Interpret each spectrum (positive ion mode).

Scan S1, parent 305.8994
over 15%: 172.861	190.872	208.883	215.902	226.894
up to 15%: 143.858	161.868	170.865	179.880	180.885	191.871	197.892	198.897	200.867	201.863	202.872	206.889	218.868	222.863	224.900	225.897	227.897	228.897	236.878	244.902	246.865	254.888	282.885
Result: Likely inorganic or metal-containing ion. Observed at 12.4 min.

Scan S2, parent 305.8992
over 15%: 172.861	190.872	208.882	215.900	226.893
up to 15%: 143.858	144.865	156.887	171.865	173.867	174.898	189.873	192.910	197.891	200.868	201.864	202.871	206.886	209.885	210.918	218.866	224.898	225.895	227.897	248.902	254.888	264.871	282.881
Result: Likely inorganic or metal-containing ion. Observed at 12.3 min.

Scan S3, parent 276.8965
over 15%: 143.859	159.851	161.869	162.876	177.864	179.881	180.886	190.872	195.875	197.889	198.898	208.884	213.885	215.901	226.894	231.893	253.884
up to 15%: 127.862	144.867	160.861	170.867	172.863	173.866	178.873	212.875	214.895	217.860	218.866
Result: Likely inorganic or metal-containing ion. Observed at 12.4 min.

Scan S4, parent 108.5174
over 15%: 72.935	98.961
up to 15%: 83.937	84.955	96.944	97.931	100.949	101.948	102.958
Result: Likely inorganic or metal-containing ion. Observed at 12.2 min.

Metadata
Source: Homo sapiens
Instrument: maXis
Run details: extract: methanol-water (4:1); clinical group: healthy; method: positive ESI, C18 RP-UPLC, maXis Impact, 10 uL injection; material: breast milk
Keywords: breast milk, GNPS, SEED CMI
MassIVE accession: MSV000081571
